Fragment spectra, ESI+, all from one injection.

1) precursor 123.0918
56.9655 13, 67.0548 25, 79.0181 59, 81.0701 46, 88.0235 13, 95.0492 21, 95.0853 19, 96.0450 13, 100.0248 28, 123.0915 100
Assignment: Best ion formula, uncertain: C7H11N2+. A better scan would help confirm this. Retention 138 s.

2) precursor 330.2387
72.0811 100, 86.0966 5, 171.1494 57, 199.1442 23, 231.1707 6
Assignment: Peaks explained: 231.1707 C11H23N2O3+, 199.1442 C10H19N2O2+, 171.1494 C9H19N2O+, 72.0811 C4H10N+. Ion C16H32N3O4+, likely [M+H]+ of C16H31N3O4; structure open. Estimated probability 0.99. Retention 152 s.
Structure candidates for C16H31N3O4 [M+H]+, most likely first: Val-Val-Leu, CC(C)CC(NC(=O)C(NC(=O)C(N)C(C)C)C(C)C)C(=O)O, p=29%; Val-Val-Ile, CCC(C)C(NC(=O)C(NC(=O)C(N)C(C)C)C(C)C)C(=O)O, p=18%; none of these, p=53%

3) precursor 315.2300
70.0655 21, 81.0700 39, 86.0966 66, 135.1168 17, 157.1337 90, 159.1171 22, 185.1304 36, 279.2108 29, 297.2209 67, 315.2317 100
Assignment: Precursor loses H2O to 297.2209. Low-mass fragments fit 135.1168 C10H15+, 86.0966 C5H12N+, 81.0700 C6H9+, 70.0655 C4H8N+. Retention 158 s.

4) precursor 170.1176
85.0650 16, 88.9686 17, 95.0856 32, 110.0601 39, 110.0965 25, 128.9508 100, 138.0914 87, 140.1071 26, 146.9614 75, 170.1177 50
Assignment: Precursor loses CH2O to 140.1071, CH4O to 138.0914, C2H4O2 to 110.0965, C2H5NO2 to 95.0856. Assigned ions: 138.0914 C8H12NO+, 110.0601 C6H8NO+. Ion C9H16NO2+, likely [M+H]+ of C9H15NO2; structure open. Estimated probability 0.75. Retention 134 s.

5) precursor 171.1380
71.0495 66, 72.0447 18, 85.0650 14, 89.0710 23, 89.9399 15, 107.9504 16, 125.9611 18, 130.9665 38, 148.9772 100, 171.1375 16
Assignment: Main product ions: 85.0650 C5H9O+, 71.0495 C4H7O+. The ion is C10H19O2+. Much of the strong signal is not assigned to this ion. Retention 140 s.

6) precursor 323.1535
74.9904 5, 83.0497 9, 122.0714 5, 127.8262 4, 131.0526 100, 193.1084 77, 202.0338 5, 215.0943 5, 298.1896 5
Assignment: Low-mass fragments fit 83.0497 C5H7O+. Ranked ion formulas (unconfirmed): C15H23N4O2S+ (score 0.50, explains 82%). The first would be C15H22N4O2S as [M+H]+. Retention 142 s.

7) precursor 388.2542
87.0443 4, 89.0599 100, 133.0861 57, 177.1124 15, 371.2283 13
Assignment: Precursor loses NH3 to 371.2283. Fragments: 133.0861 C6H13O3+, 89.0599 C4H9O2+. [M+NH4]+ of C16H34O9, probably Octaethylene glycol, OCCOCCOCCOCCOCCOCCOCCOCCO. Estimated probability 0.90. Retention 147 s.
Structure candidates for C16H34O9 [M+NH4]+, most likely first: Octaethylene glycol, OCCOCCOCCOCCOCCOCCOCCOCCO, p=90%; none of these, p=10%

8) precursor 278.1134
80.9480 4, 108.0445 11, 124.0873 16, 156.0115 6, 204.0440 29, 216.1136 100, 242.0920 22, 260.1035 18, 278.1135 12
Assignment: Precursor loses H2O to 260.1035, 2 H2O to 242.0920. The ion is C13H16N3O4+. A better scan would help confirm this. Estimated probability 0.97. Retention 139 s.

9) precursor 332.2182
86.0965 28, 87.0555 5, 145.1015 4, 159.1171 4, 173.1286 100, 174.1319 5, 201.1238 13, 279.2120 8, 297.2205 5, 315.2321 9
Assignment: Fragment formulas: 201.1238 C9H17N2O3+, 173.1286 C8H17N2O2+, 87.0555 C3H7N2O+, 86.0965 C5H12N+. [M+H]+ of C15H29N3O5; a weak lead is Ser-Ile-Leu, CCC(C)C(NC(=O)C(N)CO)C(=O)NC(CC(C)C)C(=O)O or something close to it. Estimated probability 0.51. Retention 158 s.
Structure candidates for C15H29N3O5 [M+H]+, most likely first: Ser-Ile-Ile, CCC(C)C(NC(=O)C(NC(=O)C(N)CO)C(C)CC)C(=O)O, p=16%; Ser-Ile-Leu, CCC(C)C(NC(=O)C(N)CO)C(=O)NC(CC(C)C)C(=O)O, p=10%; Ser-Leu-Leu, CC(C)CC(NC(=O)C(CC(C)C)NC(=O)C(N)CO)C(=O)O, p=4%; Ser-Leu-Ile, CCC(C)C(NC(=O)C(CC(C)C)NC(=O)C(N)CO)C(=O)O, p=4%; none of these, p=66%

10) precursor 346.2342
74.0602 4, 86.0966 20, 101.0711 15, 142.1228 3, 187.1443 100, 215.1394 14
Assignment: Fragment formulas: 187.1443 C9H19N2O2+, 86.0966 C5H12N+. [M+H]+ of C16H31N3O5; a weak lead is Thr-Ile-Leu, CCC(C)C(NC(=O)C(N)C(C)O)C(=O)NC(CC(C)C)C(=O)O or something close to it. Estimated probability 0.51. Retention 154 s.
Structure candidates for C16H31N3O5 [M+H]+, most likely first: Thr-Ile-Leu, CCC(C)C(NC(=O)C(N)C(C)O)C(=O)NC(CC(C)C)C(=O)O, p=9%; Thr-Ile-Ile, CCC(C)C(NC(=O)C(NC(=O)C(N)C(C)O)C(C)CC)C(=O)O, p=5%; Thr-Leu-Leu, CC(C)CC(NC(=O)C(CC(C)C)NC(=O)C(N)C(C)O)C(=O)O, p=5%; Thr-Leu-Ile, CCC(C)C(NC(=O)C(CC(C)C)NC(=O)C(N)C(C)O)C(=O)O, p=4%; none of these, p=77%

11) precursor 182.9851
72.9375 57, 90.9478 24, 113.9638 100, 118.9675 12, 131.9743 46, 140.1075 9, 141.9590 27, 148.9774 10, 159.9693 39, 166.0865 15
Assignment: Likely inorganic or metal-containing ion. Estimated probability 0.80. Retention 157 s.

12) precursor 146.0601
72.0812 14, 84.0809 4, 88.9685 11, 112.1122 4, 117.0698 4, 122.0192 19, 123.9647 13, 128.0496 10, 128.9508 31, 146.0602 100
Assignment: Precursor loses H2O to 128.0496. Best ion formula, uncertain: C9H8NO+. Retention 138 s.

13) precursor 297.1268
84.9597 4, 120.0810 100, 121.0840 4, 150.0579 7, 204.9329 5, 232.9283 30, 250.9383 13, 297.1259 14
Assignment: Fragment formulas: 150.0579 C5H12NO2S+, 120.0810 C8H10N+. Likely H-Phe-Met-OH, CSCCC(NC(=O)C(N)Cc1ccccc1)C(=O)O or a close isomer (C14H20N2O3S, [M+H]+). Likely class: Carboxylic acids and derivatives. Estimated probability 0.74. Retention 132 s.
Structure candidates for C14H20N2O3S [M+H]+, most likely first: H-Phe-Met-OH, CSCCC(NC(=O)C(N)Cc1ccccc1)C(=O)O, p=74%; none of these, p=26%

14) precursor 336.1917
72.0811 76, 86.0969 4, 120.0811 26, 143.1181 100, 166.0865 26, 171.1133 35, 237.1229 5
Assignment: Fragments: 171.1133 C8H15N2O2+, 143.1181 C7H15N2O+, 72.0811 C4H10N+. [M+H]+ of C17H25N3O4; a weak lead is Ala-Val-Phe, CC(N)C(=O)NC(C(=O)NC(Cc1ccccc1)C(=O)O)C(C)C or something close to it. Estimated probability 0.53. Retention 151 s.
Structure candidates for C17H25N3O4 [M+H]+, most likely first: Ala-Val-Phe, CC(N)C(=O)NC(C(=O)NC(Cc1ccccc1)C(=O)O)C(C)C, p=25%; Val-Ala-Phe, CC(NC(=O)C(N)C(C)C)C(=O)NC(Cc1ccccc1)C(=O)O, p=7%; none of these, p=68%

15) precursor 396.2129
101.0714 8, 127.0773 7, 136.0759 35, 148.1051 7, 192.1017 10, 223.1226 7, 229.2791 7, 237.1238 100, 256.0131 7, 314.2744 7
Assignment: Main product ions: 237.1238 C12H17N2O3+, 192.1017 C11H14NO2+, 136.0759 C8H10NO+. Best ion formula, uncertain: C19H30N3O6+. Estimated probability 0.87. Retention 146 s.
Structure candidates for C19H29N3O6 [M+H]+, most likely first: Thr-Tyr-Leu, CC(C)CC(NC(=O)C(Cc1ccc(O)cc1)NC(=O)C(N)C(C)O)C(=O)O, p=11%; Thr-Tyr-Ile, CCC(C)C(NC(=O)C(Cc1ccc(O)cc1)NC(=O)C(N)C(C)O)C(=O)O, p=5%; CC(O)C(N)C(=O)NC(Cc1ccc(O)cc1)C(=O)NCC(=O)OC(C)(C)C, p=4%; CC(C)CC(NC(=O)C(Cc1cccc(O)c1)NC(=O)C(N)C(C)O)C(=O)O (in silico), p=3%; none of these, p=77%

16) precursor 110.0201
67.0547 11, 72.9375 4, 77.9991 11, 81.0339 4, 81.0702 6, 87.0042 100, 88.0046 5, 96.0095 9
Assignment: Probably not a sample metabolite as such: magnesium adduct ion, MgC2H4N3O+. A better scan would help confirm this. Estimated probability 0.90. Retention 140 s.

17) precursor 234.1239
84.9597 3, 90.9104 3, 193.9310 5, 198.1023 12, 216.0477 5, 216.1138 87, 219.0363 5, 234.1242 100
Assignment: Precursor loses H2O to 216.1138, 2 H2O to 198.1023. Best ion formula, uncertain: C12H16N3O2+. Estimated probability 0.62. Retention 137 s.

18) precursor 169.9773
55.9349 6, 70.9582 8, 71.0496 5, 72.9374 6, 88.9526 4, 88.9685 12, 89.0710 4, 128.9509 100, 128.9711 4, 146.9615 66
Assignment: Likely inorganic or metal-containing ion. Estimated probability 0.80. Retention 147 s.

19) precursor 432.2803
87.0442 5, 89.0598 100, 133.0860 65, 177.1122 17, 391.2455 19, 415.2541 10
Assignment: Precursor loses NH3 to 415.2541. [M+NH4]+ of C18H38O10, probably Nonaethylene glycol, OCCOCCOCCOCCOCCOCCOCCOCCOCCO. Likely class: Organooxygen compounds. Estimated probability 0.87. Retention 158 s.
Structure candidates for C18H38O10 [M+NH4]+, most likely first: Nonaethylene glycol, OCCOCCOCCOCCOCCOCCOCCOCCOCCO, p=87%; none of these, p=13%

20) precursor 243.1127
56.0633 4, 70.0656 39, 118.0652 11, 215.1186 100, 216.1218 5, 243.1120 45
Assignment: Precursor loses CO to 215.1186. Fragments: 215.1186 C13H15N2O+, 118.0652 C8H8N+, 70.0656 C4H8N+. Ion C14H15N2O2+, likely [M+H]+ of C14H14N2O2; structure open. Estimated probability 0.88. Retention 144 s.
Structure candidates, most likely first: O=C1C2Cc3ccccc3N2C(=O)C2CCCN12 as [M+H]+, p=22%; O=C1NC(=Cc2ccccc2)C(=O)N2CCCC12 as [M+H]+, p=10%; cyclo(tyrosyl-prolyl), O=C1NC(Cc2ccc(O)cc2)C(=O)N2CCCC12 as [M+H-H2O]+, p=8%; none of these, p=60%

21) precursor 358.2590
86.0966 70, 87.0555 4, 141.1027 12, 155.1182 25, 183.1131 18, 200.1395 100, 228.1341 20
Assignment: Low-mass fragments fit 155.1182 C8H15N2O+, 141.1027 C7H13N2O+, 86.0966 C5H12N+. Retention 156 s.

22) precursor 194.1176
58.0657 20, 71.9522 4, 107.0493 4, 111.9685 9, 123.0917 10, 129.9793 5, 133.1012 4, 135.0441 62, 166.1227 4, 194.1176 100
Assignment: Precursor loses C3H9N to 135.0441. Fragment formulas: 135.0441 C8H7O2+, 58.0657 C3H8N+. [M]+ of C11H16NO2; a weak lead is (4-carboxyphenyl)methyl-trimethylazanium, C[N+](C)(C)Cc1ccc(C(=O)O)cc1 or something close to it. Estimated probability 0.52. Retention 158 s.
Structure candidates for C11H16NO2 [M]+, most likely first: (4-carboxyphenyl)methyl-trimethylazanium, C[N+](C)(C)Cc1ccc(C(=O)O)cc1, p=23%; (3-carboxyphenyl)methyl-trimethylazanium, C[N+](C)(C)Cc1cccc(C(=O)O)c1, p=6%; none of these, p=71%

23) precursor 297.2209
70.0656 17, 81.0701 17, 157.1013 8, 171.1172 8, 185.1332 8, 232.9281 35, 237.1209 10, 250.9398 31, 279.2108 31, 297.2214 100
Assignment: Precursor loses H2O to 279.2108. Low-mass fragments fit 171.1172 C13H15+, 157.1013 C12H13+, 81.0701 C6H9+, 70.0656 C4H8N+. Retention 159 s.

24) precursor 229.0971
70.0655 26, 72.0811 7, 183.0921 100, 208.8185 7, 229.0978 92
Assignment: Precursor loses CH2O2 to 183.0921. Fragment formulas: 183.0921 C12H11N2+, 70.0655 C4H8N+. Ion C13H13N2O2+, likely [M+H]+ of C13H12N2O2; structure open. Estimated probability 0.89. Retention 137 s.

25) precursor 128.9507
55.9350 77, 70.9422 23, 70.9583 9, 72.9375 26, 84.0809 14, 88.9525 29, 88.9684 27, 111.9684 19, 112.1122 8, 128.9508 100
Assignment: Likely inorganic or metal-containing ion. Estimated probability 0.80. Retention 145 s.

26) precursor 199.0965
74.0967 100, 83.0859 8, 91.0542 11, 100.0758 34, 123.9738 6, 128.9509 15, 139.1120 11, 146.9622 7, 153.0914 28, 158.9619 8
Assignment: Precursor loses CH2O2 to 153.0914. Best ion formula, uncertain: C10H15O4+. A better scan would help confirm this. Much of the strong signal is not assigned to this ion. Retention 156 s.

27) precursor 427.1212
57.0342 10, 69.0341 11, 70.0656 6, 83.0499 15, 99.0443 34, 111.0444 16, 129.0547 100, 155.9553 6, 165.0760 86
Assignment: Low-mass fragments fit 129.0547 C6H9O3+, 111.0444 C6H7O2+, 99.0443 C5H7O2+, 83.0499 C5H7O+, 70.0656 C4H8N+, 69.0341 C4H5O+, 57.0342 C3H5O+. Retention 139 s.

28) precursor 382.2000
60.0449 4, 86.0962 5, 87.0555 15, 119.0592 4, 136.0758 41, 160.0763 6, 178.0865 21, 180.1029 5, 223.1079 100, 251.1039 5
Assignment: Low-mass fragments fit 136.0758 C8H10NO+, 87.0555 C3H7N2O+, 86.0962 C5H12N+. Retention 146 s.

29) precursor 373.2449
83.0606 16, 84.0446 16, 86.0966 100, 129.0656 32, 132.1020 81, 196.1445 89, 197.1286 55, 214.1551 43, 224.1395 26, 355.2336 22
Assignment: Fragments: 197.1286 C10H17N2O2+, 196.1445 C10H18N3O+, 132.1020 C6H14NO2+, 86.0966 C5H12N+. [M+H]+ of C17H32N4O5; a weak lead is Gln-Leu-Ile, CCC(C)C(NC(=O)C(CC(C)C)NC(=O)C(N)CCC(N)=O)C(=O)O or something close to it. Estimated probability 0.52. Retention 151 s.
Structure candidates for C17H32N4O5 [M+H]+, most likely first: Gln-Ile-Leu, CCC(C)C(NC(=O)C(N)CCC(N)=O)C(=O)NC(CC(C)C)C(=O)O, p=8%; Gln-Leu-Ile, CCC(C)C(NC(=O)C(CC(C)C)NC(=O)C(N)CCC(N)=O)C(=O)O, p=5%; Gln-Leu-Leu, CC(C)CC(NC(=O)C(CC(C)C)NC(=O)C(N)CCC(N)=O)C(=O)O, p=5%; none of these, p=82%

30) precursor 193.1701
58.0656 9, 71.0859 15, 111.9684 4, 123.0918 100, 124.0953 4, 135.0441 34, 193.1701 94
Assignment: Fragment formulas: 123.0918 C7H11N2+, 71.0859 C5H11+, 58.0656 C3H8N+. Best ion formula, uncertain: C12H21N2+. Estimated probability 0.88. Retention 137 s.

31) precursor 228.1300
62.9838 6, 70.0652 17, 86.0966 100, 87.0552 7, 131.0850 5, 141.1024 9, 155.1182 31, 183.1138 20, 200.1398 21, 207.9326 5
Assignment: Low-mass fragments fit 155.1182 C8H15N2O+, 87.0552 C3H7N2O+, 86.0966 C5H12N+, 70.0652 C4H8N+. Retention 157 s.

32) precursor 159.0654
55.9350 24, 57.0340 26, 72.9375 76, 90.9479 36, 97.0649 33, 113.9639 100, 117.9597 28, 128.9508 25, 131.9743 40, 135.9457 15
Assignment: Low-mass fragments fit 97.0649 C6H9O+, 57.0340 C3H5O+. Retention 129 s.

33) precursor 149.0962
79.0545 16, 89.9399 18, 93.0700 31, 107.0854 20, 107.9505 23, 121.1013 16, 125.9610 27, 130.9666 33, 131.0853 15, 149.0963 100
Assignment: Precursor loses H2O to 131.0853, CO to 121.1013, C2H2O to 107.0854. Assigned ions: 121.1013 C9H13+, 107.0854 C8H11+, 93.0700 C7H9+, 79.0545 C6H7+. The ion is C10H13O+. Estimated probability 0.96. Retention 155 s.

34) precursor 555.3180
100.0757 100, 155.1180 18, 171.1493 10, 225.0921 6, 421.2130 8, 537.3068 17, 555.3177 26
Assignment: Precursor loses H2O to 537.3068. Best ion formula, uncertain: C30H43N4O6+. A better scan would help confirm this. Estimated probability 0.69. Retention 148 s.

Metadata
Organism or sample type: Rattus norvegicus
Acquired on: Q Exactive
Preparation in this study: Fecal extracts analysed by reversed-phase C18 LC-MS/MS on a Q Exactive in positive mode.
Material: feces
Treatment: prebiotic diet
Setting: chronic disruption of rhythms
Data set: ONR Primary - Rat - fecal
